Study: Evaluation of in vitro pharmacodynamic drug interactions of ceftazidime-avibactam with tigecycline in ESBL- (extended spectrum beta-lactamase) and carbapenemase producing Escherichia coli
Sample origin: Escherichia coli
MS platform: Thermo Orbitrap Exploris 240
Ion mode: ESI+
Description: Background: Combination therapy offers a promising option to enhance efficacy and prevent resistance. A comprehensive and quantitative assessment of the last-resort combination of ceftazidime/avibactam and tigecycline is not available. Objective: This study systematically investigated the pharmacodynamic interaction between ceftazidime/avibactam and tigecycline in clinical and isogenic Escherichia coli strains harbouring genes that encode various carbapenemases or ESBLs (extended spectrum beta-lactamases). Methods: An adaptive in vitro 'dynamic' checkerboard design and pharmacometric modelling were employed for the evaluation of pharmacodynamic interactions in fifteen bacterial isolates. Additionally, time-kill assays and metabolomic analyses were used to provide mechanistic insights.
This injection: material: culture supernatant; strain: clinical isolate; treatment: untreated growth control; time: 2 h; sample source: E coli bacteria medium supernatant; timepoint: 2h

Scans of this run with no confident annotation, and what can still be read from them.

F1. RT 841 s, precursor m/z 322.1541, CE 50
peak 60.0441 I=26 = C2H6NO+, peak 60.0555 I=29
peak 63.9197 I=21, peak 70.0649 I=100 = C4H8N+
peak 76.0928 I=17, peak 87.0792 I=33
peak 127.9438 I=17, peak 175.1188 I=21 = C6H15N4O2+ (C5H9NO2S lost)
peak 258.1577 I=26
Annotation?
Ion C11H24N5O4S+, likely [M+H]+ of C11H23N5O4S; structure open. Class: Carboxylic acids and derivatives. This scan alone may not settle the call. Confidence 0.83.

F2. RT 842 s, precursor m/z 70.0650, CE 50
peak 41.0385 I=1 = C3H5+ (CH3N lost), peak 43.0542 I=1 = C3H7+ (HCN lost)
peak 68.0495 I=1, peak 70.0651 I=100 = precursor
What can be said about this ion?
Ion formula C4H8N+; adduct and structure open. May be an in-source fragment. Confidence 0.99.

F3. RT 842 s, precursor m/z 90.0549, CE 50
peak 44.0494 I=100 = C2H6N+ (CH2O2 lost), peak 72.0808 I=3
peak 90.0550 I=4 = precursor
Which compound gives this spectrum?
[M+H]+ of C3H7NO2; best candidate, uncertain: Alanine, CC(N)C(=O)O. Class: Carboxylic acids and derivatives. Confidence 0.51.
Candidates for C3H7NO2 [M+H]+, with the chance of each: 0.51 Alanine, CC(N)C(=O)O | 0.13 Sarcosine, CNCC(=O)O | 0.36 other

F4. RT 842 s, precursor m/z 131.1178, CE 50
peak 46.0288 I=17 = CH4NO+ (C5H11N lost), peak 58.0288 I=14 = C2H4NO+ (C4H11N lost)
peak 69.0698 I=35 = C5H9+ (CH6N2O lost), peak 70.0651 I=55 = C4H8N+ (C2H7NO lost)
peak 71.0683 I=100, peak 72.0808 I=10 = C4H10N+ (C2H5NO lost)
peak 84.0808 I=18 = C5H10N+ (CH5NO lost), peak 85.0840 I=94
peak 86.0964 I=46 = C5H12N+ (CH3NO lost), peak 103.0545 I=17
peak 109.0717 I=5, peak 114.0912 I=23 = C6H12NO+ (NH3 lost)
peak 131.1178 I=11 = precursor
Identity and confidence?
Ion formula C6H15N2O+; adduct and structure open. Class: Carboxylic acids and derivatives. Confidence 1.00. The spectrum may be mixed.

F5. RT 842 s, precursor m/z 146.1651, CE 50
peak 57.0334 I=8, peak 58.0650 I=8 = C3H8N+ (C4H12N2 lost)
peak 70.0650 I=59 = C4H8N+ (C3H12N2 lost), peak 72.0807 I=88 = C4H10N+ (C3H10N2 lost)
peak 76.9458 I=4, peak 84.0807 I=100
peak 100.0218 I=6, peak 101.1121 I=4
peak 112.1122 I=10, peak 129.1025 I=6
peak 130.0861 I=30
Which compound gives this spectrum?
Likely spermidine, NCCCCNCCCN (C7H19N3, [M+H]+). Class: Organonitrogen compounds. Confidence 0.88. The spectrum may be mixed.
Candidates for C7H19N3 [M+H]+, with the chance of each: 0.88 spermidine, NCCCCNCCCN | 0.12 other

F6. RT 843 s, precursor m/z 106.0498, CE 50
peak 42.0337 I=12 = C2H4N+ (CH2O2 + H2O lost), peak 46.0013 I=11
peak 60.0444 I=100 = C2H6NO+ (CH2O2 lost), peak 64.6551 I=12
peak 77.5565 I=10
Best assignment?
Ion C3H8NO3+, likely [M+H]+ of C3H7NO3; structure open. Class: Carboxylic acids and derivatives. Confidence 0.90.
Candidates for C3H7NO3 [M+H]+, with the chance of each: 0.34 SERINE, NC(CO)C(=O)O | 0.66 other

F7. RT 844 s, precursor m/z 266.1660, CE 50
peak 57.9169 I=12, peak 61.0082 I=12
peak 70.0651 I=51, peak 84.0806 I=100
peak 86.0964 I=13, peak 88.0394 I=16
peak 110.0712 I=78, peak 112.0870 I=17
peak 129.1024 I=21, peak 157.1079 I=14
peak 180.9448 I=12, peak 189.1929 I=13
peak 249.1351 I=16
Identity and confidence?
Fragments with one fitting formula: 129.1024 C6H13N2O+, 110.0712 C5H8N3+, 86.0964 C5H12N+, 84.0806 C5H10N+, 70.0651 C4H8N+. Often a marker: 110.0712 (histidine immonium), 84.0806 (lysine or pipecolate immonium), 70.0651 (proline immonium); isomers are possible. The spectrum may be mixed.

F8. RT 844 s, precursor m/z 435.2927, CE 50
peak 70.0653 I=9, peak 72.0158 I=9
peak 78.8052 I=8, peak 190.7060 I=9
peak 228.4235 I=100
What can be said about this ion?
Ion formula probably C18H39N6O6+. Another ion of the same compound would help confirm this. Much of the strong signal is not assigned to this ion.
